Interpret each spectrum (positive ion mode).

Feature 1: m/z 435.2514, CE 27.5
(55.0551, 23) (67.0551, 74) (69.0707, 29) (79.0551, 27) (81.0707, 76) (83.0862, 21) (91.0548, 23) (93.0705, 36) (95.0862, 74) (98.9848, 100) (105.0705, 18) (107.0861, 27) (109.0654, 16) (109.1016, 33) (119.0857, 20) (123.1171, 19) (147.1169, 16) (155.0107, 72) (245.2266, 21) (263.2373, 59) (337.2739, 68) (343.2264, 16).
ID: Tentatively the lipid LPA 18:2 (C21H39O7P, [M+H]+).
Peaks:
  m/z 343.2264 C15H36O6P+ (C6H4O lost)
  m/z 337.2739 C21H37O3+ (H3PO4 lost)
  m/z 263.2373 C18H31O+ (C3H9O6P lost)
  m/z 245.2266 C18H29+ (C3H11O7P lost)
  m/z 155.0107 C3H8O5P+
  m/z 147.1169 C11H15+
  m/z 123.1171 C9H15+
  m/z 119.0857 C9H11+
  m/z 109.1016 C8H13+
  m/z 109.0654 C7H9O+
  m/z 107.0861 C8H11+
  m/z 105.0705 C8H9+
  m/z 98.9848 H4O4P+
  m/z 95.0862 C7H11+
  m/z 93.0705 C7H9+
  m/z 91.0548 C7H7+
  m/z 83.0862 C6H11+
  m/z 81.0707 C6H9+
  m/z 79.0551 C6H7+
  m/z 69.0707 C5H9+
  m/z 67.0551 C5H7+
  m/z 55.0551 C4H7+

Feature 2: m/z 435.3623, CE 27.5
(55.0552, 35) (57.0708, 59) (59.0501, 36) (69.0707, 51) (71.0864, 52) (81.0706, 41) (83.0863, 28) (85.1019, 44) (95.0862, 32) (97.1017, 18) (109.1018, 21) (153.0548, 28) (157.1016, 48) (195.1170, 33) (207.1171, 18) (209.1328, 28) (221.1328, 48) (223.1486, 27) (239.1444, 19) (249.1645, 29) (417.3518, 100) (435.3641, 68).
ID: Best ion formula, uncertain: C31H47O+.
Peaks:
  m/z 435.3641 precursor
  m/z 417.3518 C31H45+ (H2O lost)
  m/z 249.1645 C19H21+ (C12H26O lost)
  m/z 239.1444 C17H19O+ (C14H28 lost)
  m/z 223.1486 C17H19+
  m/z 221.1328 C17H17+
  m/z 209.1328 C16H17+
  m/z 207.1171 C16H15+
  m/z 195.1170 C15H15+
  m/z 157.1016 C12H13+
  m/z 109.1018 C8H13+
  m/z 97.1017 C7H13+
  m/z 95.0862 C7H11+
  m/z 85.1019 C6H13+
  m/z 83.0863 C6H11+
  m/z 81.0706 C6H9+
  m/z 71.0864 C5H11+
  m/z 69.0707 C5H9+
  m/z 59.0501 C3H7O+
  m/z 57.0708 C4H9+
  m/z 55.0552 C4H7+

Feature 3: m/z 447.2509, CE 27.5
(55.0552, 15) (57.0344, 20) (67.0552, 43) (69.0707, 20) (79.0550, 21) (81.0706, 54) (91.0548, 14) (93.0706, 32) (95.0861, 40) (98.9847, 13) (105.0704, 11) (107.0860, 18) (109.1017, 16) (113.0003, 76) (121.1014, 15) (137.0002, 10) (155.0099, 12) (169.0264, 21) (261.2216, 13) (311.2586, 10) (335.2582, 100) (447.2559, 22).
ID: Best ion formula, uncertain: C22H40O7P+.
Candidates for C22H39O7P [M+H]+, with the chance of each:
  CCC=CCC=CCC=CCCCCCCCC(=O)OCC(O)COP(=O)(O)OC (in silico): 0.17
  not listed: 0.83
Peaks:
  m/z 447.2559 precursor
  m/z 335.2582 C21H35O3+ (CH5O4P lost)
  m/z 311.2586 C19H35O3+ (C3H5O4P lost)
  m/z 261.2216 C18H29O+ (C4H11O6P lost)
  m/z 169.0264 C4H10O5P+
  m/z 155.0099 C3H8O5P+
  m/z 137.0002 C3H6O4P+
  m/z 121.1014 C9H13+
  m/z 113.0003 CH6O4P+
  m/z 109.1017 C8H13+
  m/z 107.0860 C8H11+
  m/z 105.0704 C8H9+
  m/z 98.9847 H4O4P+
  m/z 95.0861 C7H11+
  m/z 93.0706 C7H9+
  m/z 91.0548 C7H7+
  m/z 81.0706 C6H9+
  m/z 79.0550 C6H7+
  m/z 69.0707 C5H9+
  m/z 67.0552 C5H7+
  m/z 57.0344 C3H5O+
  m/z 55.0552 C4H7+

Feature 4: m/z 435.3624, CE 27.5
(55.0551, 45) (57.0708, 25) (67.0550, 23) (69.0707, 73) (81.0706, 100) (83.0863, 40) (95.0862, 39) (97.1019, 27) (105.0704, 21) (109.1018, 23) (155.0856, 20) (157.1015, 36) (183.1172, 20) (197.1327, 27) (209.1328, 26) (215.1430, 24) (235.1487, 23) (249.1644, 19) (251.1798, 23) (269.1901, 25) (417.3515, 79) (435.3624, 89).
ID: Best ion formula, uncertain: C31H47O+.
Peaks:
  m/z 435.3624 precursor
  m/z 417.3515 C31H45+ (H2O lost)
  m/z 269.1901 C19H25O+ (C12H22 lost)
  m/z 251.1798 C19H23+ (C12H24O lost)
  m/z 249.1644 C19H21+ (C12H26O lost)
  m/z 235.1487 C18H19+
  m/z 215.1430 C15H19O+
  m/z 209.1328 C16H17+
  m/z 197.1327 C15H17+
  m/z 183.1172 C14H15+
  m/z 157.1015 C12H13+
  m/z 155.0856 C12H11+
  m/z 109.1018 C8H13+
  m/z 105.0704 C8H9+
  m/z 97.1019 C7H13+
  m/z 95.0862 C7H11+
  m/z 83.0863 C6H11+
  m/z 81.0706 C6H9+
  m/z 69.0707 C5H9+
  m/z 67.0550 C5H7+
  m/z 57.0708 C4H9+
  m/z 55.0551 C4H7+

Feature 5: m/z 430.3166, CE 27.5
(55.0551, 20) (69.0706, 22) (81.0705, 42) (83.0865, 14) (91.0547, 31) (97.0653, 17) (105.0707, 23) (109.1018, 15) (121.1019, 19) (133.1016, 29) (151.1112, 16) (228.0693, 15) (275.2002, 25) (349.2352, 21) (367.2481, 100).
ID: Best ion formula, uncertain: C23H44NO6+.
Peaks:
  m/z 367.2481 C21H35O5+ (C2H9NO lost)
  m/z 151.1112 C10H15O+
  m/z 133.1016 C10H13+
  m/z 121.1019 C9H13+
  m/z 109.1018 C8H13+
  m/z 105.0707 C8H9+
  m/z 97.0653 C6H9O+
  m/z 91.0547 C7H7+
  m/z 83.0865 C6H11+
  m/z 81.0705 C6H9+
  m/z 69.0706 C5H9+
  m/z 55.0551 C4H7+

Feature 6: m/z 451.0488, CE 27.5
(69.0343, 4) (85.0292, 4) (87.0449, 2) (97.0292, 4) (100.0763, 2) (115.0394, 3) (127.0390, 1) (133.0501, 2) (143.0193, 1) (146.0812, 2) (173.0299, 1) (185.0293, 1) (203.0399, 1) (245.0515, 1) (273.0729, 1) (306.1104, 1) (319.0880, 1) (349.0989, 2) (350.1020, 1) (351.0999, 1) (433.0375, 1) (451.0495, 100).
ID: Best ion formula, uncertain: C12H20O16P+.
Peaks:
  m/z 451.0495 precursor
  m/z 433.0375 C12H18O15P+ (H2O lost)
  m/z 319.0880 C9H19O12+ (C3HO4P lost)
  m/z 273.0729 C8H18O8P+ (C4H2O8 lost)
  m/z 245.0515 C6H13O10+
  m/z 203.0399 C4H11O9+
  m/z 185.0293 C4H9O8+
  m/z 173.0299 C3H9O8+
  m/z 143.0193 C2H7O7+
  m/z 133.0501 C5H9O4+
  m/z 127.0390 C6H7O3+
  m/z 115.0394 C5H7O3+
  m/z 97.0292 C5H5O2+
  m/z 87.0449 C4H7O2+
  m/z 85.0292 C4H5O2+
  m/z 69.0343 C4H5O+

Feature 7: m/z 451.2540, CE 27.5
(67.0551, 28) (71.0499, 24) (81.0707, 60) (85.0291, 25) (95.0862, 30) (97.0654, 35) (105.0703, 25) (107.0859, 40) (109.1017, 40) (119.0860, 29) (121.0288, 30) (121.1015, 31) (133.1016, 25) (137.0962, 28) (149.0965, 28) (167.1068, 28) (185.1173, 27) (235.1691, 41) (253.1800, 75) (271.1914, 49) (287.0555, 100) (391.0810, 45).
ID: C21H39O10+; most likely C21H38O10 as [M+H]+. No structure assigned.
Peaks:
  m/z 271.1914 C15H27O4+ (C6H12O6 lost)
  m/z 253.1800 C15H25O3+ (C6H14O7 lost)
  m/z 235.1691 C15H23O2+
  m/z 185.1173 C10H17O3+
  m/z 167.1068 C10H15O2+
  m/z 149.0965 C10H13O+
  m/z 137.0962 C9H13O+
  m/z 133.1016 C10H13+
  m/z 121.1015 C9H13+
  m/z 121.0288 C7H5O2+
  m/z 119.0860 C9H11+
  m/z 109.1017 C8H13+
  m/z 107.0859 C8H11+
  m/z 105.0703 C8H9+
  m/z 97.0654 C6H9O+
  m/z 95.0862 C7H11+
  m/z 85.0291 C4H5O2+
  m/z 81.0707 C6H9+
  m/z 71.0499 C4H7O+
  m/z 67.0551 C5H7+

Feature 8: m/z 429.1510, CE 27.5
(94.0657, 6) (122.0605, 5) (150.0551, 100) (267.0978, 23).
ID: Ranked ion formulas (unconfirmed): C18H25N2O10+ 0.74. If right, neutral C18H24N2O10, [M+H]+. If C18H25N2O10+: fragment formulas: 267.0978 C12H15N2O5+, 150.0551 C8H8NO2+, 122.0605 C7H8NO+, 94.0657 C6H8N+. Neutral losses: C6H10O5 to 267.0978.

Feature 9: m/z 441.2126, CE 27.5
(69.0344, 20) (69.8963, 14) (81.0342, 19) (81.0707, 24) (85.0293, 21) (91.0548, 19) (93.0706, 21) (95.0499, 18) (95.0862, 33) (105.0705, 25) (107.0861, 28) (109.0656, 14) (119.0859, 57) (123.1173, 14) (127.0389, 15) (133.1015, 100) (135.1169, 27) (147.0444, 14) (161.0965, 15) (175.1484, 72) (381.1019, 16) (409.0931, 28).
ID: Best ion formula, uncertain: C22H33O9+.
Peaks:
  m/z 175.1484 C13H19+
  m/z 161.0965 C11H13O+
  m/z 147.0444 C9H7O2+
  m/z 135.1169 C10H15+
  m/z 133.1015 C10H13+
  m/z 127.0389 C6H7O3+
  m/z 123.1173 C9H15+
  m/z 119.0859 C9H11+
  m/z 109.0656 C7H9O+
  m/z 107.0861 C8H11+
  m/z 105.0705 C8H9+
  m/z 95.0862 C7H11+
  m/z 95.0499 C6H7O+
  m/z 93.0706 C7H9+
  m/z 91.0548 C7H7+
  m/z 85.0293 C4H5O2+
  m/z 81.0707 C6H9+
  m/z 81.0342 C5H5O+
  m/z 69.0344 C4H5O+

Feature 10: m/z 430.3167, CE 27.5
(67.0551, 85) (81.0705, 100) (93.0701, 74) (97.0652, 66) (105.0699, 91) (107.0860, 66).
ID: Best ion formula, uncertain: C23H44NO6+.
Peaks:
  m/z 107.0860 C8H11+
  m/z 105.0699 C8H9+
  m/z 97.0652 C6H9O+
  m/z 93.0701 C7H9+
  m/z 81.0705 C6H9+
  m/z 67.0551 C5H7+

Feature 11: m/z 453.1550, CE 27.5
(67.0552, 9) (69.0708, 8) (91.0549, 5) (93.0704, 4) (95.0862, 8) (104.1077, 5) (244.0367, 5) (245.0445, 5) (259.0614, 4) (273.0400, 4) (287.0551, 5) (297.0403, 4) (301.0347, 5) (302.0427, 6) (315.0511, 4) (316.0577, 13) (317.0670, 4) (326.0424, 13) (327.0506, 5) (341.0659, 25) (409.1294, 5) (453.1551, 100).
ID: Best ion formula, uncertain: C25H25O8+.
Peaks:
  m/z 453.1551 precursor
  m/z 409.1294 C23H21O7+ (C2H4O lost)
  m/z 341.0659 C18H13O7+ (C7H12O lost)
  m/z 327.0506 C17H11O7+ (C8H14O lost)
  m/z 326.0424 C17H10O7+•
  m/z 317.0670 C16H13O7+ (C9H12O lost)
  m/z 316.0577 C16H12O7+•
  m/z 315.0511 C16H11O7+ (C9H14O lost)
  m/z 302.0427 C15H10O7+•
  m/z 301.0347 C15H9O7+ (C10H16O lost)
  m/z 297.0403 C16H9O6+ (C9H16O2 lost)
  m/z 287.0551 C15H11O6+ (C10H14O2 lost)
  m/z 273.0400 C14H9O6+ (C11H16O2 lost)
  m/z 259.0614 C14H11O5+ (C11H14O3 lost)
  m/z 245.0445 C13H9O5+
  m/z 244.0367 C13H8O5+•
  m/z 95.0862 C7H11+
  m/z 93.0704 C7H9+
  m/z 91.0549 C7H7+
  m/z 69.0708 C5H9+
  m/z 67.0552 C5H7+

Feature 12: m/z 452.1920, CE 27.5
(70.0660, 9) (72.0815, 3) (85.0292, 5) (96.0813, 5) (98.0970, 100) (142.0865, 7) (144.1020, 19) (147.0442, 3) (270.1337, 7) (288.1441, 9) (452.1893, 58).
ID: Ranked ion formulas (unconfirmed): C22H30NO9+ 0.76. If C22H30NO9+: assigned ions: 288.1441 C13H22NO6+, 270.1337 C13H20NO5+, 85.0292 C4H5O2+.

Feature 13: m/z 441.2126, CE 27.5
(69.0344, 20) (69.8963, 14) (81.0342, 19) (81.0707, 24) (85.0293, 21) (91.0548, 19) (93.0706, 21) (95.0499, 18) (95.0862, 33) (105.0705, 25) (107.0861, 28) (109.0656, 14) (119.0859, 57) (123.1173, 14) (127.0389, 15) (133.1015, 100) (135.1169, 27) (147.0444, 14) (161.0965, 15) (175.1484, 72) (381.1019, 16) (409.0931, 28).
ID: Best ion formula, uncertain: C22H33O9+.
Peaks:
  m/z 175.1484 C13H19+
  m/z 161.0965 C11H13O+
  m/z 147.0444 C9H7O2+
  m/z 135.1169 C10H15+
  m/z 133.1015 C10H13+
  m/z 127.0389 C6H7O3+
  m/z 123.1173 C9H15+
  m/z 119.0859 C9H11+
  m/z 109.0656 C7H9O+
  m/z 107.0861 C8H11+
  m/z 105.0705 C8H9+
  m/z 95.0862 C7H11+
  m/z 95.0499 C6H7O+
  m/z 93.0706 C7H9+
  m/z 91.0548 C7H7+
  m/z 85.0293 C4H5O2+
  m/z 81.0707 C6H9+
  m/z 81.0342 C5H5O+
  m/z 69.0344 C4H5O+

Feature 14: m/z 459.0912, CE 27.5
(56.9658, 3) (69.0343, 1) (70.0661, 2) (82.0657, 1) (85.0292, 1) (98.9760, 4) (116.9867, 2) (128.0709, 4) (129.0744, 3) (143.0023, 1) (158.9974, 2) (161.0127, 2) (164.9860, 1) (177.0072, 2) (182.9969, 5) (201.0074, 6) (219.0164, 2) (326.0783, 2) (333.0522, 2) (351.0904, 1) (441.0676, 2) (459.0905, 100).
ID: By mass alone: 128.0709 C6H10NO2+, 82.0657 C5H8N+.

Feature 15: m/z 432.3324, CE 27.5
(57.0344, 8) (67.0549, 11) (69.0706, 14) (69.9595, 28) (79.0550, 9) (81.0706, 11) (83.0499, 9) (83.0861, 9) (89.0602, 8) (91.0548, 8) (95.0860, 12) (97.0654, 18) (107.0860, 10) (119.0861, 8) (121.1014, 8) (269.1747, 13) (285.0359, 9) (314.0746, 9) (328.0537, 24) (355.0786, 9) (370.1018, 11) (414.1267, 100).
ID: Best ion formula, uncertain: C23H46NO6+. This spectrum alone may not be enough to confirm it. Some main peaks are unassigned, so the spectrum may be mixed.

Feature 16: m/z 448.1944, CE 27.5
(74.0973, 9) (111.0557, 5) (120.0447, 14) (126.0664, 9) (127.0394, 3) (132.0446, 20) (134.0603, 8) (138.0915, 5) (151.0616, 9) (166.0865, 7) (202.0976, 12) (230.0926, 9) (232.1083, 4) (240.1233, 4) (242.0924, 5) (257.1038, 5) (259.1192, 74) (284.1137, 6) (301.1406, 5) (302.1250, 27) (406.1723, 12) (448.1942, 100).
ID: Tentatively NC1=NC2NCC(CNc3ccc(C(=O)NC(CCC(=O)O)C(=O)O)cc3)NC2C(=O)N1 (C19H25N7O6, [M+H]+). Likely class: Carboxylic acids and derivatives.
Candidates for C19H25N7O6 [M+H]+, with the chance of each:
  NC1=NC2NCC(CNc3ccc(C(=O)NC(CCC(=O)O)C(=O)O)cc3)NC2C(=O)N1: 0.56
  not listed: 0.44
Peaks:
  m/z 448.1942 precursor
  m/z 406.1723 C18H24N5O6+ (CH2N2 lost)
  m/z 302.1250 C14H16N5O3+ (C5H10N2O3 lost)
  m/z 259.1192 C13H15N4O2+ (C6H11N3O4 lost)
  m/z 257.1038 C13H13N4O2+ (C6H13N3O4 lost)
  m/z 242.0924 C13H12N3O2+
  m/z 240.1233 C12H18NO4+
  m/z 232.1083 C12H14N3O2+
  m/z 230.0926 C12H12N3O2+
  m/z 202.0976 C11H12N3O+
  m/z 166.0865 C9H12NO2+
  m/z 151.0616 C6H7N4O+
  m/z 138.0915 C8H12NO+
  m/z 134.0603 C8H8NO+
  m/z 132.0446 C8H6NO+
  m/z 127.0394 C6H7O3+
  m/z 126.0664 C5H8N3O+
  m/z 120.0447 C7H6NO+
  m/z 111.0557 C5H7N2O+
  m/z 74.0973 C4H12N+

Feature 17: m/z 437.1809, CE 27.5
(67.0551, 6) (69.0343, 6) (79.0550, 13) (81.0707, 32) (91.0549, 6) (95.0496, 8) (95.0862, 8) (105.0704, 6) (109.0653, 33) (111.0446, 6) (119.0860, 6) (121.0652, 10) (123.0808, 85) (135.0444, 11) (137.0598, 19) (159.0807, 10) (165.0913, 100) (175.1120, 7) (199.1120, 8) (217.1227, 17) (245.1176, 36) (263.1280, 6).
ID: C22H29O9+; most likely C22H28O9 as [M+H]+. No structure assigned.
Peaks:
  m/z 263.1280 C15H19O4+ (C7H10O5 lost)
  m/z 245.1176 C15H17O3+ (C7H12O6 lost)
  m/z 217.1227 C14H17O2+
  m/z 199.1120 C14H15O+
  m/z 175.1120 C12H15O+
  m/z 165.0913 C10H13O2+
  m/z 159.0807 C11H11O+
  m/z 137.0598 C8H9O2+
  m/z 135.0444 C8H7O2+
  m/z 123.0808 C8H11O+
  m/z 121.0652 C8H9O+
  m/z 119.0860 C9H11+
  m/z 111.0446 C6H7O2+
  m/z 109.0653 C7H9O+
  m/z 105.0704 C8H9+
  m/z 95.0862 C7H11+
  m/z 95.0496 C6H7O+
  m/z 91.0549 C7H7+
  m/z 81.0707 C6H9+
  m/z 79.0550 C6H7+
  m/z 69.0343 C4H5O+
  m/z 67.0551 C5H7+

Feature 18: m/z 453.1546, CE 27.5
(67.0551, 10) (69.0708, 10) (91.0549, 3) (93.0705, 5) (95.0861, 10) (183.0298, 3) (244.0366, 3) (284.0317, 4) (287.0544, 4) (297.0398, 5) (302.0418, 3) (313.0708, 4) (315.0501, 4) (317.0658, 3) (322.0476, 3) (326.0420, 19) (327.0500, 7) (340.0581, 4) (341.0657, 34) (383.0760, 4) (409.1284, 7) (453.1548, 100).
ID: Best ion formula, uncertain: C25H25O8+.
Peaks:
  m/z 453.1548 precursor
  m/z 409.1284 C23H21O7+ (C2H4O lost)
  m/z 383.0760 C20H15O8+ (C5H10 lost)
  m/z 341.0657 C18H13O7+ (C7H12O lost)
  m/z 340.0581 C18H12O7+•
  m/z 327.0500 C17H11O7+ (C8H14O lost)
  m/z 326.0420 C17H10O7+•
  m/z 317.0658 C16H13O7+ (C9H12O lost)
  m/z 315.0501 C16H11O7+ (C9H14O lost)
  m/z 313.0708 C17H13O6+ (C8H12O2 lost)
  m/z 302.0418 C15H10O7+•
  m/z 297.0398 C16H9O6+ (C9H16O2 lost)
  m/z 287.0544 C15H11O6+ (C10H14O2 lost)
  m/z 284.0317 C15H8O6+•
  m/z 183.0298 C8H7O5+
  m/z 95.0861 C7H11+
  m/z 93.0705 C7H9+
  m/z 91.0549 C7H7+
  m/z 69.0708 C5H9+
  m/z 67.0551 C5H7+

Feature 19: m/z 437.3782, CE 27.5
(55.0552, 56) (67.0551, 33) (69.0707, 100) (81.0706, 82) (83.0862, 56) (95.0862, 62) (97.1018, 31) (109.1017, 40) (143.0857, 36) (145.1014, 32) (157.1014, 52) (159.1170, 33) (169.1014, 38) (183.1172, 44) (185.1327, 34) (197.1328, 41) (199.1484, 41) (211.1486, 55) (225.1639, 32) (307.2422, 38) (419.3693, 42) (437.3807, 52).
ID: Best ion formula, uncertain: C31H49O+.
Peaks:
  m/z 437.3807 precursor
  m/z 419.3693 C31H47+ (H2O lost)
  m/z 307.2422 C23H31+ (C8H18O lost)
  m/z 225.1639 C17H21+
  m/z 211.1486 C16H19+
  m/z 199.1484 C15H19+
  m/z 197.1328 C15H17+
  m/z 185.1327 C14H17+
  m/z 183.1172 C14H15+
  m/z 169.1014 C13H13+
  m/z 159.1170 C12H15+
  m/z 157.1014 C12H13+
  m/z 145.1014 C11H13+
  m/z 143.0857 C11H11+
  m/z 109.1017 C8H13+
  m/z 97.1018 C7H13+
  m/z 95.0862 C7H11+
  m/z 83.0862 C6H11+
  m/z 81.0706 C6H9+
  m/z 69.0707 C5H9+
  m/z 67.0551 C5H7+
  m/z 55.0552 C4H7+

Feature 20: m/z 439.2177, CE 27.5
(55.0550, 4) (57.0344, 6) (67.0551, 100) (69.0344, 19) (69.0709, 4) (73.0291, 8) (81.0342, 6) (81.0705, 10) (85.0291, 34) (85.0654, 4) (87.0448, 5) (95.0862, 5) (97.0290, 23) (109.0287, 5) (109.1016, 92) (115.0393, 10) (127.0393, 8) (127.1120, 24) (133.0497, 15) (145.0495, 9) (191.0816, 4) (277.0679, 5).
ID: C19H35O11+; most likely C19H34O11 as [M+H]+. No structure assigned. Likely class: Fatty Acyls.
Peaks:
  m/z 145.0495 C6H9O4+
  m/z 133.0497 C5H9O4+
  m/z 127.1120 C8H15O+
  m/z 127.0393 C6H7O3+
  m/z 115.0393 C5H7O3+
  m/z 109.1016 C8H13+
  m/z 109.0287 C6H5O2+
  m/z 97.0290 C5H5O2+
  m/z 95.0862 C7H11+
  m/z 87.0448 C4H7O2+
  m/z 85.0654 C5H9O+
  m/z 85.0291 C4H5O2+
  m/z 81.0705 C6H9+
  m/z 81.0342 C5H5O+
  m/z 73.0291 C3H5O2+
  m/z 69.0709 C5H9+
  m/z 69.0344 C4H5O+
  m/z 67.0551 C5H7+
  m/z 57.0344 C3H5O+

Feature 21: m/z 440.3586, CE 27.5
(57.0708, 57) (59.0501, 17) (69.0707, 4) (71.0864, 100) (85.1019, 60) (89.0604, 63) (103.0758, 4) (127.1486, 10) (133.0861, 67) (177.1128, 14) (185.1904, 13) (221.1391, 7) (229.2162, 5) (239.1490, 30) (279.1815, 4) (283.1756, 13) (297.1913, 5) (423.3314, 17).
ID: [M+NH4]+ of C22H46O7; a weak lead is CCCCCCCCCCOCCOCCOCCOCCOCCOCCO or something close to it. Likely class: Organooxygen compounds.
Candidates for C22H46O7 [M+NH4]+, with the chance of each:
  CCCCCCCCCCOCCOCCOCCOCCOCCOCCO: 0.61
  CC(C)CCCCCCCOCCOCCOCCOCCOCCOCCO: 0.06
  not listed: 0.33
Peaks:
  m/z 423.3314 C22H47O7+ (NH3 lost)
  m/z 297.1913 C13H29O7+ (C9H21N lost)
  m/z 283.1756 C12H27O7+ (C10H23N lost)
  m/z 239.1490 C10H23O6+
  m/z 229.2162 C14H29O2+
  m/z 221.1391 C10H21O5+
  m/z 185.1904 C12H25O+
  m/z 177.1128 C8H17O4+
  m/z 133.0861 C6H13O3+
  m/z 127.1486 C9H19+
  m/z 103.0758 C5H11O2+
  m/z 89.0604 C4H9O2+
  m/z 85.1019 C6H13+
  m/z 71.0864 C5H11+
  m/z 69.0707 C5H9+
  m/z 59.0501 C3H7O+
  m/z 57.0708 C4H9+

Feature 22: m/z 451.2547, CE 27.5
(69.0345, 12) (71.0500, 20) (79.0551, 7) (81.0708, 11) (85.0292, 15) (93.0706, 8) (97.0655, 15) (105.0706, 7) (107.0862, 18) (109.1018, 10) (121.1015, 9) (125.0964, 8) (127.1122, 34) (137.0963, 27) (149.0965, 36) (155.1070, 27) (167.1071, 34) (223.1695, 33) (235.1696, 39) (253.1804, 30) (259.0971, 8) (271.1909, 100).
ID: C21H39O10+; most likely C21H38O10 as [M+H]+. No structure assigned.
Peaks:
  m/z 271.1909 C15H27O4+ (C6H12O6 lost)
  m/z 253.1804 C15H25O3+ (C6H14O7 lost)
  m/z 235.1696 C15H23O2+
  m/z 223.1695 C14H23O2+
  m/z 167.1071 C10H15O2+
  m/z 155.1070 C9H15O2+
  m/z 149.0965 C10H13O+
  m/z 137.0963 C9H13O+
  m/z 127.1122 C8H15O+
  m/z 125.0964 C8H13O+
  m/z 121.1015 C9H13+
  m/z 109.1018 C8H13+
  m/z 107.0862 C8H11+
  m/z 105.0706 C8H9+
  m/z 97.0655 C6H9O+
  m/z 93.0706 C7H9+
  m/z 85.0292 C4H5O2+
  m/z 81.0708 C6H9+
  m/z 79.0551 C6H7+
  m/z 71.0500 C4H7O+
  m/z 69.0345 C4H5O+
